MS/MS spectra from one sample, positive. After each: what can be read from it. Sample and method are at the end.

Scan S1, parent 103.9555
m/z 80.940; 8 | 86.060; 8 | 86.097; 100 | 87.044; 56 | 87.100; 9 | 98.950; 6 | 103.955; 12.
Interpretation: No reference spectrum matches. No confident formula. RT = 14.5 min

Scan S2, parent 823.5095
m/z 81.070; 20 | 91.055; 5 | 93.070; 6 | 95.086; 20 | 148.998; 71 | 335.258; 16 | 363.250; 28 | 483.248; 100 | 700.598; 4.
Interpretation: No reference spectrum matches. No confident formula. Small ions: 95.086 C7H11+, 93.070 C7H9+, 91.055 C7H7+, 81.070 C6H9+. RT = 14.6 min

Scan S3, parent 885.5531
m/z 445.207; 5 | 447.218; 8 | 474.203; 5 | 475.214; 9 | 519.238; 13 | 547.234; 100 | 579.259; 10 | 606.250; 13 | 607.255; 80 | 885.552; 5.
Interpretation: [M+H]+ of C55H72N4O6; a weak lead is Pheophytin-b, C=Cc1c(C)c2cc3nc(c4c5[nH]c(cc6nc(cc1[nH]2)C(C=O)=C6CC)c(C)c5C(=O)C4C(=O)OC)C(CCC(=O)OCC=C(C)CCCC(C)CCCC(C)CCCC(C)C)C3C or something close to it. Class: Tetrapyrroles and derivatives. Confidence 0.64. RT = 14.6 min.
Candidates for C55H72N4O6 [M+H]+, with the chance of each: Pheophytin-b, C=Cc1c(C)c2cc3nc(c4c5[nH]c(cc6nc(cc1[nH]2)C(C=O)=C6CC)c(C)c5C(=O)C4C(=O)OC)C(CCC(=O)OCC=C(C)CCCC(C)CCCC(C)CCCC(C)C)C3C (0.64) | something else (0.36)
Annotated peaks: 885.552 = C55H73N4O6+ (precursor) | 607.255 = C35H35N4O6+ | 606.250 = C35H34N4O6+• | 579.259 = C34H35N4O5+ | 547.234 = C33H31N4O4+ | 519.238 = C32H31N4O3+ | 475.214 = C30H27N4O2+ | 474.203 = C27H28N3O5+ | 445.207 = C22H29N4O6+

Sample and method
Sample origin: Solanum lycopersicum
MS platform: Q Exactive
Study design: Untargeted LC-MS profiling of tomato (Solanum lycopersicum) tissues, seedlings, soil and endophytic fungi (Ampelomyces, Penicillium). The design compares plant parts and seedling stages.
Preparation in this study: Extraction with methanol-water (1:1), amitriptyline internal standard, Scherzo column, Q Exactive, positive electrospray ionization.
Extract: methanol-water (1:1)
Time: 48h
Method: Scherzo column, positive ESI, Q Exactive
Material: Seedling
Title: Tomato Endophyte Positive Mode
